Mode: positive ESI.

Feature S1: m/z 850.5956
832.5833 [100%] [C48H83NO8P+ (H2O lost)]
850.5917 [94%] [precursor]
184.0725 [19%] [C9H12O4+•]
791.5143 [5%]
667.5255 [2%]
Likely the lipid PC 40:6;O (C48H84NO9P, [M+H]+). tR 316 s.

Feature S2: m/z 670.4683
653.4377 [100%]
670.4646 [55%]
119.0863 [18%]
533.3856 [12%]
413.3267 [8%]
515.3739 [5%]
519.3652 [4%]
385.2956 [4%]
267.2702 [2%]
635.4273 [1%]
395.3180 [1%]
C40H64NO7+; most likely C40H60O7 as [M+NH4]+. No structure assigned. tR 325 s.

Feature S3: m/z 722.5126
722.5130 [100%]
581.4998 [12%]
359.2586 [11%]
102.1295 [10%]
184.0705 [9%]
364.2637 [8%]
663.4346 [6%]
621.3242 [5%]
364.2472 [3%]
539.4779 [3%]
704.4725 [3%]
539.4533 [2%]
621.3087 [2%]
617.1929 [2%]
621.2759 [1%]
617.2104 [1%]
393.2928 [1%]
The ion is C41H73NO7P+. tR 310 s.

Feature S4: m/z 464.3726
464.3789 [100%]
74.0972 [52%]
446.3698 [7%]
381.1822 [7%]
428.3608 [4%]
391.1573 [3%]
By mass alone: 74.0972 C4H12N+. Ranked ion formulas (unconfirmed): C28H50NO4+ (45% of fragment height). tR 312 s.

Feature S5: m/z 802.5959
784.5848 [100%] [C44H83NO8P+ (H2O lost)]
802.5950 [54%] [precursor]
184.0731 [21%] [C5H15NO4P+]
Likely the lipid PC 36:2;O (C44H84NO9P, [M+H]+). A better scan would help confirm this. tR 318 s.

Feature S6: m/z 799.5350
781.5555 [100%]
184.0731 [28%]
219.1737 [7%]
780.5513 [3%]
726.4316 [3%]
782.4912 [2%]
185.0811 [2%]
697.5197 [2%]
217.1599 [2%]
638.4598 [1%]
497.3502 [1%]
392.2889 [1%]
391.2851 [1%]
Best ion formula, uncertain: C48H71N4O6+. This ion alone may not settle the call. tR 318 s.

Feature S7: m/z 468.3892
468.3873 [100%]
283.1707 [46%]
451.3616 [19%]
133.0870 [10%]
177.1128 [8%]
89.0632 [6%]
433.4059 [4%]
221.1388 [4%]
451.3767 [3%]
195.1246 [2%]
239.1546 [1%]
Best ion formula, uncertain: C24H54NO7+. The call may need more than this one scan. tR 312 s.

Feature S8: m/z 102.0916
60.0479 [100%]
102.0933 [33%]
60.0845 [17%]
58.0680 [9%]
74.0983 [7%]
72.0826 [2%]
Best ion formula, uncertain: C5H12NO+. tR 314 s.

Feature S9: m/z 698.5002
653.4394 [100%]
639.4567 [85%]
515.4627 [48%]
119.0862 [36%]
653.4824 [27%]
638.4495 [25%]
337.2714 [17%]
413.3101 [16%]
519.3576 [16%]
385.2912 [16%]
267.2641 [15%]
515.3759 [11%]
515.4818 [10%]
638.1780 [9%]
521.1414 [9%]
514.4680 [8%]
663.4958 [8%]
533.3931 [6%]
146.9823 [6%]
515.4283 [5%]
Losses from the precursor: CH3NO to 653.4824. By mass alone: 119.0862 C9H11+. tR 325 s.

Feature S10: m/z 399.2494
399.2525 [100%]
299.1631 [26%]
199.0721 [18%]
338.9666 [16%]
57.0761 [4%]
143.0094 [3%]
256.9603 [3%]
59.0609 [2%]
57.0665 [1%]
Tri(butoxyethyl)phosphate, CCCCOCCOP(=O)(OCCOCCCC)OCCOCCCC or a close isomer (C18H39O7P, [M+H]+). tR 314 s.

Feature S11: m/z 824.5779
824.5771 [100%] [precursor]
765.5027 [17%]
806.5687 [15%] [C46H81NO8P+ (H2O lost)]
641.5096 [12%]
184.0725 [4%] [C9H12O4+•]
624.5090 [1%]
Best ion formula, uncertain: C46H83NO9P+. tR 318 s.

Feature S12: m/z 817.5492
817.5441 [100%] [precursor]
219.1739 [74%] [C15H23O+]
564.3420 [57%] [C33H46N3O5+]
782.5050 [25%]
632.3298 [23%]
688.3928 [22%]
346.1755 [19%] [C18H24N3O4+]
744.4571 [16%] [C44H62N3O7+ (C4H11N lost)]
217.1585 [13%] [C15H21O+]
260.1645 [7%] [C16H22NO2+]
757.5464 [5%]
576.2744 [3%] [C32H38N3O7+]
713.4990 [3%]
163.1117 [2%]
508.2831 [2%]
726.4351 [2%]
179.1066 [2%]
772.5149 [2%]
203.1407 [1%]
697.5166 [1%]
503.2944 [1%]
697.5385 [1%]
184.0722 [1%]
526.2886 [1%]
336.2007 [1%]
800.5140 [1%]
470.2339 [1%]
554.3677 [1%]
161.0950 [1%]
C48H73N4O7+; most likely C48H69N3O7 as [M+NH4]+. No structure assigned. Class: Benzene and substituted derivatives. tR 315 s.
Chance of each structure for C48H69N3O7 [M+NH4]+: 0.12 CC(C)(C)c1cc(Cn2c(=O)n(Cc3cc(C(C)(C)C)c(O)c(C(C)(C)C)c3)c(=O)n(C(O)c3cc(C(C)(C)C)c(O)c(C(C)(C)C)c3)c2=O)cc(C(C)(C)C)c1O (in silico) | 0.04 CC(C)(C)c1cc(Cn2c(=O)n(Cc3cc(C(C)(C)C)c(O)c(C(C)(C)C)c3)c(=O)n(Cc3cc(C(C)(C)C)c(O)c(C(C)(C)CO)c3)c2=O)cc(C(C)(C)C)c1O (in silico) | 0.84 none of these

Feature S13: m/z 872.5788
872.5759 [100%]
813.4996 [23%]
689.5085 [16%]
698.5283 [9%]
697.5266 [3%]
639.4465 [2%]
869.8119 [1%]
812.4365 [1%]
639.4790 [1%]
Best ion formula, uncertain: C48H84NNaO9P+. A better scan would help confirm this. tR 316 s.

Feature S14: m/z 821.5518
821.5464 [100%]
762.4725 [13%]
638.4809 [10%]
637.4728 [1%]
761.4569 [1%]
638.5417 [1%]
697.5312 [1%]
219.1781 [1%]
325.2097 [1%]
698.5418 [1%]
Best ion formula, uncertain: C44H80NNaO9P+. The selected precursor is its M+1 isotope peak. tR 316 s.

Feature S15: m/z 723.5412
723.5398 [100%] [precursor]
664.4680 [36%] [C36H68NNaO6P+ (C3H9N lost)]
540.4759 [23%]
500.4828 [1%]
146.9810 [1%]
518.4922 [1%]
721.2363 [1%]
A weak lead: SM 34:2;O2, C39H77N2O6P, [M+Na]+. tR 323 s.

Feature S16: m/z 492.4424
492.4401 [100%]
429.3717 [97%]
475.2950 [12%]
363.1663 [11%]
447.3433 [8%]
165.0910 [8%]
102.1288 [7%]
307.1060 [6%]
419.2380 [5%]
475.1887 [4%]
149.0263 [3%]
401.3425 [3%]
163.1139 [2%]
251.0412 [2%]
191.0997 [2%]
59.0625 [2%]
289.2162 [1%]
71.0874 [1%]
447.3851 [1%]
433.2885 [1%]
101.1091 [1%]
Ranked ion formulas (unconfirmed): C31H58NO3+ (39% of fragment height). Assuming C31H58NO3+: fragments: 429.3717 C29H49O2+, 165.0910 C10H13O2+, 102.1288 C6H16N+. tR 324 s.

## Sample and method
Study design: Mice fed a 5% ethanol diet for 10 days were injected with adenovirus expressing shRNA against Bmal1 or a control shRNA (Lacz) to test how Bmal1 knockdown affects liver metabolism. Liver tissue from each group was pooled. Pooled plasma, lipid standards and pooled experiment samples served as QC and standards.
Run type: pooled QC
Method: positive mode
Project: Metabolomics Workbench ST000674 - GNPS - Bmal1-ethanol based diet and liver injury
